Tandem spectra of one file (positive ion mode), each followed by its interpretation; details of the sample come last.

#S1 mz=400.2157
major, 25-100% | 400.2101 [precursor]; 192.0282 [C9H6NO4+]
minor, 0-25% | 174.0186; 147.1167 [C11H15+]; 179.0324 [C9H7O4+]; 121.1005; 205.0470; 233.0434 [C12H9O5+]; 119.0832; 175.1471 [C13H19+]; 385.2030; 107.0861 [C8H11+]; 109.1018 [C8H13+]; 135.1178; 133.0995; 189.1649; 228.0654 [C13H10NO3+]; 95.0855 [C7H11+]; 105.0703 [C8H9+]; 202.0482 [C11H8NO3+]; 217.0478 [C12H9O4+]; 187.0374 [C11H7O3+]; 178.0484 [C9H8NO3+]; 81.0704 [C6H9+]; 190.1675; 192.0653 [C10H10NO3+]; 383.1803; 161.0590 [C10H9O2+]
Annotation: Tentative composition C23H30NO5+. Confidence 0.68. RT 412 s.
Chance of each structure for C23H29NO5 [M+H]+: Chartarlactam A, CC1CCC2C(C)(C)C(O)CCC2(C)C12Cc1c(O)cc3c(c1O2)C(=O)NC3=O: 0.21 | Spirodihydrobenzofuranlactam V, CC1CCC2C(C)(C)C(O)CCC2(C)C12Cc1c(cc3c(c1O)C(=O)N=C3O)O2: 0.13 | not listed: 0.66

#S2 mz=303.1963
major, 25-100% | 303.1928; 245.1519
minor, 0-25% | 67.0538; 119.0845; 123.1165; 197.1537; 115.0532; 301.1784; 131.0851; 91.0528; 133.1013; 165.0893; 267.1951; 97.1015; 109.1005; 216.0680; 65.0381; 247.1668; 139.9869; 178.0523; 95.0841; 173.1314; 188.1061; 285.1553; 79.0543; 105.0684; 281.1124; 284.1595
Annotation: Tentative composition C17H28NaO3+. Another ion of the same compound would help confirm this. RT 389 s.

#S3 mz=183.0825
major, 25-100% | 105.0337 [C7H5O+ benzoyl]
minor, 0-25% | 95.0484 [C6H7O+ loss of C7H4]; 77.0384 [C6H5+ phenyl]; 97.9691; 113.9628; 106.0350; 51.0234 [C4H3+]; 141.9585; 131.9733; 118.9435; 124.0349; 183.0812 [precursor]; 53.0375; 56.9421; 108.9573; 126.9662; 123.1158; 159.9683; 100.9302; 136.9483; 121.1025
Annotation: [M+H]+ of C13H10O, probably Benzophenone, O=C(c1ccccc1)c1ccccc1. Confidence 0.71. RT 409 s.
Chance of each structure for C13H10O [M+H]+: Benzophenone, O=C(c1ccccc1)c1ccccc1: 0.71 | 1-phenylhepta-2,4-diyn-1-one, CCC#CC#CC(=O)c1ccccc1: 0.06 | 2-cyclopenta-2,4-dien-1-ylidene-1-phenylethanone, O=C(C=C1C=CC=C1)c1ccccc1: 0.05 | C=C1C=CC=C1C(=O)c1ccccc1 (in silico): 0.03 | not listed: 0.15

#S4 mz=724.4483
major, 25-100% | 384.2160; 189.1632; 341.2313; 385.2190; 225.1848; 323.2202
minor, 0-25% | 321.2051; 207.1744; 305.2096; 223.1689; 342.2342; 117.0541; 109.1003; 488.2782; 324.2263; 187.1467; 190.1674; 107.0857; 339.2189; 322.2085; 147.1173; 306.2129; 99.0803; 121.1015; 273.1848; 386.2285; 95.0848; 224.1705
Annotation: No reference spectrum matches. No formula scored well. Low-mass fragments fit 147.1173 C11H15+, 117.0541 C5H9O3+, 109.1003 C8H13+, 107.0857 C8H11+, 95.0848 C7H11+. RT 386 s.

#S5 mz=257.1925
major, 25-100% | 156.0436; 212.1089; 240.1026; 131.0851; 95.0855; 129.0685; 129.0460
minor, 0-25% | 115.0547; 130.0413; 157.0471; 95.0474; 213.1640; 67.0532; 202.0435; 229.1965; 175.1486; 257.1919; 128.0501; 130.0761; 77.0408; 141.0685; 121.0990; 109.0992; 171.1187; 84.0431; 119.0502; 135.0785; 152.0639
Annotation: Tentative composition C18H25O+. Much of the strong signal is not assigned to this ion. RT 393 s.

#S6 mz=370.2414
major, 25-100% | 178.0489 [C9H8NO3+]; 234.1119 [C13H16NO3+]
minor, 0-25% | 163.0394 [C9H7O3+]; 124.0378; 370.2390 [precursor]; 190.0485 [C10H8NO3+]; 161.0585 [C10H9O2+]; 204.0634; 122.0252; 119.0870; 95.0840; 81.0697 [C6H9+]; 105.0703 [C8H9+]; 232.0993; 150.0536 [C8H8NO2+]; 248.1246; 155.0826; 173.0947 [C12H13O+]; 93.0697 [C7H9+]; 179.0528; 147.0438 [C9H7O2+]; 189.0895 [C12H13O2+]; 235.1157; 117.0720; 145.1029; 135.1154 [C10H15+]; 137.1335; 314.1768
Annotation: Tentative composition C23H32NO3+. Confidence 0.83. RT 403 s.

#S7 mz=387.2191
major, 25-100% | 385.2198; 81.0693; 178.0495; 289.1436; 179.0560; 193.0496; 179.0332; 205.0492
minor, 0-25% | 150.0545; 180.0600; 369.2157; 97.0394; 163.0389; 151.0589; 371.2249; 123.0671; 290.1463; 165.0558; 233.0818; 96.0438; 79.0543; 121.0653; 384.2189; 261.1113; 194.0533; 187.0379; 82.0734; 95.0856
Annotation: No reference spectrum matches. No formula scored well. Low-mass fragments fit 97.0394 C4H5N2O+, 81.0693 C6H9+. RT 397 s.

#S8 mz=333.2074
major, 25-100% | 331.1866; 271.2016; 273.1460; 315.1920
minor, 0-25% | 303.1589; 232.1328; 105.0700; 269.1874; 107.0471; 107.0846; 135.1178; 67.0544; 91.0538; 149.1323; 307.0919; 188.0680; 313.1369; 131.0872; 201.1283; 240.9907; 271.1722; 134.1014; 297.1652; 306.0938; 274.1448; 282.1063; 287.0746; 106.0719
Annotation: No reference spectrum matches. No formula scored well. Neutral losses: H2O to 315.1920, CH2O2 + H2O to 269.1874. Low-mass fragments fit 149.1323 C11H17+, 107.0846 C8H11+, 105.0700 C8H9+, 91.0538 C7H7+, 67.0544 C5H7+. RT 395 s.

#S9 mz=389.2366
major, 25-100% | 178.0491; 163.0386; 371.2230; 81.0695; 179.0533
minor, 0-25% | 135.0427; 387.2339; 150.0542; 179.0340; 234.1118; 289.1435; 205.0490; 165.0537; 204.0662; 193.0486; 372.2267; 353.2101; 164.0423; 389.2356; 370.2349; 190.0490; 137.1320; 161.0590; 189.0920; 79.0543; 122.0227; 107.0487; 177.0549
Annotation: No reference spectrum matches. No formula scored well. Neutral losses: H2O to 371.2230. Low-mass fragments fit 137.1320 C10H17+, 81.0695 C6H9+, 79.0543 C6H7+. RT 403 s.

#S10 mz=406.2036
major, 25-100% | 406.1999 [precursor]
minor, 0-25% | 351.1546 [C20H24NaO4+ loss of C3H5N]; 368.1825; 369.1980; 230.0510; 119.0870; 258.1466; 165.0543 [C9H9O3+]; 178.0538; 352.1579; 185.0961 [C13H13O+]; 201.0509 [C10H10NaO3+]; 193.0984; 260.1261; 287.1306 [C20H17NO+•]; 354.2061 [C22H28NO3+ loss of CHNaO]; 187.0786; 273.1778; 370.2246; 217.0836 [C11H14NaO3+]; 370.1980; 203.0518; 171.1390; 387.1976; 135.1140; 364.6746; 109.1001 [C8H13+]; 243.1237
Annotation: Tentative composition C23H29NNaO4+. Another ion of the same compound would help confirm this. Confidence 0.59. RT 386 s.

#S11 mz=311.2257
major, 25-100% | 91.0538 [C7H7+]; 131.0851 [C10H11+]; 105.0697 [C8H9+]; 119.0848 [C9H11+]; 145.1007 [C11H13+]; 117.0697 [C9H9+]; 133.1001; 95.0848 [C7H11+]; 159.1163 [C12H15+]; 229.1942 [C17H25+ loss of C2H2N4]; 93.0695 [C7H9+]; 81.0696 [C6H9+]; 147.1173 [C11H15+]; 121.1006; 79.0535 [C6H7+]; 67.0541 [C5H7+]; 107.0856 [C8H11+]
minor, 0-25% | 109.1012 [C8H13+]; 173.1320 [C13H17+]; 135.1159 [C10H15+]; 257.1892 [C16H23N3+•]; 129.0692 [C10H9+]; 147.0798 [C8H9N3+•]; 215.1795 [C16H23+ loss of C3H4N4]; 133.0647; 55.0539 [C4H7+]; 115.0541 [C9H7+]; 151.0749
Annotation: Tentative composition C19H27N4+. Confidence 0.63. RT 394 s.

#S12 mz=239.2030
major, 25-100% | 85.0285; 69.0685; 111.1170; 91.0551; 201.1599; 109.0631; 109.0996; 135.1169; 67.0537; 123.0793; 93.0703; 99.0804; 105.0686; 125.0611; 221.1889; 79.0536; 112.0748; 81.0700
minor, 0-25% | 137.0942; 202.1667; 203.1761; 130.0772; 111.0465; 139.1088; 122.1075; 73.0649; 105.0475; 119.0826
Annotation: Ion C15H27O2+, likely [M+H]+ of C15H26O2; structure open. RT 410 s.

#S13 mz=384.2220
major, 25-100% | 384.2171 [precursor]; 178.0496 [C9H8NO3+]; 179.0573 [C9H9NO3+•]
minor, 0-25% | 150.0547 [C8H8NO2+]; 151.0620 [C8H9NO2+•]; 123.0677 [C7H9NO+•]; 96.0439 [C5H6NO+]; 180.0613; 230.0809 [C13H12NO3+]; 122.0232 [C6H4NO2+]; 122.0603; 121.1012; 151.0385; 123.0433; 191.1421; 107.0853; 189.1635; 119.0851; 95.0852; 206.1656; 135.1170; 109.1006; 164.0329; 95.0364
Annotation: [M+H]+ of C23H29NO4; a weak lead is Chartarlactam E, CC1CCC2C(C)(C)C(=O)CCC2(C)C12Cc1c(O)cc3c(c1O2)CNC3=O or something close to it. Confidence 0.51. RT 379 s.
Chance of each structure for C23H29NO4 [M+H]+: Chartarlactam E, CC1CCC2C(C)(C)C(=O)CCC2(C)C12Cc1c(O)cc3c(c1O2)CNC3=O: 0.14 | CC1CCC2C(C)(C)C(=O)CCC23Oc2c(cc(O)c4c2CNC4=O)CC13C: 0.08 | CC1CCC2C(C)(C)C3OC3CC23Oc2c(c(O)cc4c2CNC4=O)CC13C: 0.06 | not listed: 0.72

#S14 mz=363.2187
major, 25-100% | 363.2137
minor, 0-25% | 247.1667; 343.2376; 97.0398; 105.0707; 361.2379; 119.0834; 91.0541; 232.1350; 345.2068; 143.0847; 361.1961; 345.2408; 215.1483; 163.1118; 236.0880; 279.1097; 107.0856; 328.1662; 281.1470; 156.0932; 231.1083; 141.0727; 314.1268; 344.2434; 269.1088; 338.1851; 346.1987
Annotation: Tentative composition C21H31O5+. RT 381 s.

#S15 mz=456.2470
major, 25-100% | 378.2094 [C21H32NO3S+ loss of C2H6O3]; 130.0492 [C5H8NO3+]; 414.2272 [C21H36NO5S+ loss of C2H2O]; 416.2426; 379.2121; 95.0848 [C7H11+]; 412.2473
minor, 0-25% | 176.0344 [C9H6NO3+]; 119.0854 [C9H11+]; 420.2174 [C23H34NO4S+ loss of 2 H2O]; 131.0844 [C10H11+]; 84.0434 [C4H6NO+]; 135.1165 [C10H15+]; 257.1906 [C18H25O+]; 107.0862 [C8H11+]; 81.0694 [C6H9+]; 204.0654 [C11H10NO3+]; 121.1009; 336.1974; 145.0997 [C11H13+]; 417.2437; 109.1011 [C8H13+]; 205.0712 [C8H13O6+]; 215.1797 [C16H23+]; 229.1950 [C17H25+]; 91.0537 [C7H7+]; 291.1761 [C18H27OS+]; 396.2207 [C21H34NO4S+ loss of C2H4O2]
Annotation: Tentative composition C23H38NO6S+. Confidence 0.63. RT 375 s.

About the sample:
Organism or sample type: Stachybotrys
MS platform: Xevo G2 Q-Tof
Treatment: SAHA (HDAC inhibitor)
Study: Stachybotrys at
